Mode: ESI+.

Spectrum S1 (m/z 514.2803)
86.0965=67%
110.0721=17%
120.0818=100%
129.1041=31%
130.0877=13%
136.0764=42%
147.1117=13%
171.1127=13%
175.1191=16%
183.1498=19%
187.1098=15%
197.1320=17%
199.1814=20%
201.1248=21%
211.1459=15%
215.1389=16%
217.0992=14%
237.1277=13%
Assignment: Small ions: 130.0877 C6H12NO2+, 129.1041 C6H13N2O+, 120.0818 C8H10N+, 86.0965 C5H12N+. RT = 3.7 min

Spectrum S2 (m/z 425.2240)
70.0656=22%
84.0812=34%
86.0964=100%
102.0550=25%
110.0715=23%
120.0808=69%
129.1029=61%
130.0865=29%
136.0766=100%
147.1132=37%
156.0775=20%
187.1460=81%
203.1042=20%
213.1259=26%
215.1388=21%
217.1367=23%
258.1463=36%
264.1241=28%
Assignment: Formula candidates: C20H33N4O4S+ (score 0.08, explains 100%). Small ions: 147.1132 C6H15N2O2+, 120.0808 C8H10N+, 102.0550 C4H8NO2+, 86.0964 C5H12N+, 84.0812 C5H10N+, 70.0656 C4H8N+. RT = 3.1 min

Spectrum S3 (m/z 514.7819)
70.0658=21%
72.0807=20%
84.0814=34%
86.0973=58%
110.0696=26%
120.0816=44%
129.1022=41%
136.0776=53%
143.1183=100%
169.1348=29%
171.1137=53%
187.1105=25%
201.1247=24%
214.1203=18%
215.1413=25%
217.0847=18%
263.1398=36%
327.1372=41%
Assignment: Small ions: 136.0776 C8H10NO+, 120.0816 C8H10N+, 86.0973 C5H12N+, 84.0814 C5H10N+, 72.0807 C4H10N+, 70.0658 C4H8N+. RT = 3.5 min

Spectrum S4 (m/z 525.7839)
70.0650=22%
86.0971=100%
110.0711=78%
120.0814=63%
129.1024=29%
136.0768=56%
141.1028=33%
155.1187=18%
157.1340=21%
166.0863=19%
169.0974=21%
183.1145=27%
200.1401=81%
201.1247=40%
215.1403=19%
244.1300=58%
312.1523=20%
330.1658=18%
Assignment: Small ions: 120.0814 C8H10N+, 86.0971 C5H12N+, 70.0650 C4H8N+. RT = 3.7 min

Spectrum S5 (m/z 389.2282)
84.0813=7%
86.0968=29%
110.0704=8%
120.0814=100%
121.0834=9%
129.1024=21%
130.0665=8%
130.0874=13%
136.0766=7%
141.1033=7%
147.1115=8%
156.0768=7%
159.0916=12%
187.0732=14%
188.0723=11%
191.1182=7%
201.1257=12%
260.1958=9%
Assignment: Small ions: 130.0665 C9H8N+, 120.0814 C8H10N+, 86.0968 C5H12N+, 84.0813 C5H10N+. RT = 3.7 min

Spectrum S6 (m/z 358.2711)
86.0967=100% C5H12N+
87.0999=4%
110.0619=4%
120.0816=7% C8H10N+
130.0867=12% C6H12NO2+
136.0771=4%
194.0654=5%
196.0297=3%
198.0476=5%
199.1812=34% C11H23N2O+
200.1842=3%
207.0559=7%
245.1873=8% C12H25N2O3+
246.0928=6%
297.1275=6%
307.0996=4%
313.1547=11%
337.1103=4%
Assignment: [M+H]+ of C18H35N3O4; a weak lead is Leu-Leu-Ile, CCC(C)C(NC(=O)C(CC(C)C)NC(=O)C(N)CC(C)C)C(=O)O or something close to it. RT = 3.7 min

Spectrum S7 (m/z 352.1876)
70.0661=19% C4H8N+
84.0814=32% C5H10N+
86.0967=100% C5H12N+
102.0562=18% C4H8NO2+
110.0714=35% C5H8N3+
120.0807=45% C8H10N+
129.1023=70% C6H13N2O+
130.0668=19% C9H8N+
130.0871=29% C6H12NO2+
136.0766=83% C8H10NO+
143.1184=57% C7H15N2O+
147.1139=29% C6H15N2O2+
155.0830=18% C7H11N2O2+
173.1287=52% C8H17N2O2+
175.1184=18%
182.0808=26% C9H12NO3+
201.1253=19% C9H17N2O3+
248.1374=21%
Assignment: Tentative composition C17H26N3O5+. RT = 3.0 min

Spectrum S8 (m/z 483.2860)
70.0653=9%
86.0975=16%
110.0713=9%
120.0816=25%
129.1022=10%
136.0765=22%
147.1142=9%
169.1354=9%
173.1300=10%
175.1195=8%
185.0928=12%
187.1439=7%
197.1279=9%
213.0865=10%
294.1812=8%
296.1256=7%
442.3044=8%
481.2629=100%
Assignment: Small ions: 169.1354 C9H17N2O+, 120.0816 C8H10N+, 86.0975 C5H12N+, 70.0653 C4H8N+. RT = 3.4 min

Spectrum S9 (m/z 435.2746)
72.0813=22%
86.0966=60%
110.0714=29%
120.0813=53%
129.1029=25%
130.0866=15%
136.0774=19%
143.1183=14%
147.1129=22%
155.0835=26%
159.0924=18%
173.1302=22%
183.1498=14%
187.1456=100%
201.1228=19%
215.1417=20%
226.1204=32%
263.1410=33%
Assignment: Small ions: 159.0924 C10H11N2+, 147.1129 C6H15N2O2+, 136.0774 C8H10NO+, 120.0813 C8H10N+, 86.0966 C5H12N+, 72.0813 C4H10N+. RT = 3.5 min

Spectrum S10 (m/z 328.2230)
72.0812=8% C4H10N+
84.0450=4% C4H6NO+
84.0813=7% C5H10N+
86.0964=17% C5H12N+
103.0544=9% C8H7+
110.0720=9% C5H8N3+
116.0713=14% C5H10NO2+
120.0813=100% C8H10N+
121.0847=9%
129.1003=6%
130.0647=5% C9H8N+
130.0875=7% C6H12NO2+
136.0758=19% C8H10NO+
147.1135=5% C6H15N2O2+
165.0567=6%
185.1658=9% C10H21N2O+
187.1445=4%
258.1446=3%
Assignment: Tentative composition C16H30N3O4+. RT = 3.0 min

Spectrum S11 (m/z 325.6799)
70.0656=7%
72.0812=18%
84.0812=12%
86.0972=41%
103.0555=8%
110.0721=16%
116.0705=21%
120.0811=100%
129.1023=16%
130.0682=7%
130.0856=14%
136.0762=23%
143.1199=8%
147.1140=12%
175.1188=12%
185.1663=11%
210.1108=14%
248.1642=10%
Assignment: Small ions: 120.0811 C8H10N+, 116.0705 C5H10NO2+, 103.0555 C8H7+, 86.0972 C5H12N+, 84.0812 C5H10N+, 72.0812 C4H10N+, 70.0656 C4H8N+. RT = 3.0 min

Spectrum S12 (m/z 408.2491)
70.0661=7% C4H8N+
86.0968=50% C5H12N+
110.0724=8% C5H8N3+
120.0810=64% C8H10N+
130.0879=9% C6H12NO2+
136.0765=100% C8H10NO+
137.0801=10%
165.1037=11% C9H13N2O+
183.1485=12%
185.1638=6%
187.1444=13% C9H19N2O2+
197.1283=10% C10H17N2O2+
215.1400=15% C10H19N2O3+
230.1372=10%
233.1663=11% C14H21N2O+
243.1347=14% C11H19N2O4+
249.1593=16% C14H21N2O2+
357.2469=6%
Assignment: [M+H]+ of C21H33N3O5; a weak lead is Neurotensin 11-13, CCC(C)C(NC(=O)C(N)Cc1ccc(O)cc1)C(=O)NC(CC(C)C)C(=O)O or something close to it. RT = 3.7 min

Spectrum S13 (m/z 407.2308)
70.0660=11% C4H8N+
86.0964=49% C5H12N+
87.1020=9%
120.0814=100% C8H10N+
121.0833=11%
129.1017=10% C6H13N2O+
130.0867=20% C6H12NO2+
136.0763=23% C8H10NO+
152.1078=14% C9H14NO+
159.0935=19% C10H11N2+
166.0878=32% C9H12NO2+
169.1346=11% C9H17N2O+
175.1202=13% C6H15N4O2+
196.1452=32% C10H18N3O+
197.1297=33% C10H17N2O2+
214.1562=12% C10H20N3O2+
215.1415=20% C10H19N2O3+
231.1116=16%
Assignment: [M+H]+ of C20H30N4O5; a weak lead is Gln-Leu-Phe, CC(C)CC(NC(=O)C(N)CCC(N)=O)C(=O)NC(Cc1ccccc1)C(=O)O or something close to it. RT = 3.6 min

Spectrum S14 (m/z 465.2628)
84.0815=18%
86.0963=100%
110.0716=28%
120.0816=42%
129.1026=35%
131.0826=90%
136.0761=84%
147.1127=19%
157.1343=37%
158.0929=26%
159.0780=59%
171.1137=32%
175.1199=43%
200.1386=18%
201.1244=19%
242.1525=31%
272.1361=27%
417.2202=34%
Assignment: Small ions: 147.1127 C6H15N2O2+, 120.0816 C8H10N+, 86.0963 C5H12N+, 84.0815 C5H10N+. RT = 3.1 min

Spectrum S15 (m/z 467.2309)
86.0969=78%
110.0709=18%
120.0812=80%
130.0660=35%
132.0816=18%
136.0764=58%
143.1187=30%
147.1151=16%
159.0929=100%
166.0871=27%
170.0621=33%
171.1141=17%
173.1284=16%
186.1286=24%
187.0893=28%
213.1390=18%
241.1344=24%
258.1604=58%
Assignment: Formula candidates: C25H31N4O5+ (score 0.10, explains 92%). Small ions: 132.0816 C9H10N+, 130.0660 C9H8N+, 120.0812 C8H10N+, 86.0969 C5H12N+. RT = 3.6 min

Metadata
Source: Mus musculus
Mass spectrometer: maXis
Preparation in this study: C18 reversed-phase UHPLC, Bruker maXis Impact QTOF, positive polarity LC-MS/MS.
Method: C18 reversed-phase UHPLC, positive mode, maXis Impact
Study: SEED - Role of type I and type II natural killer T (NKT) cells in NASH (Non-alcoholic steatohepatitis)
Tags: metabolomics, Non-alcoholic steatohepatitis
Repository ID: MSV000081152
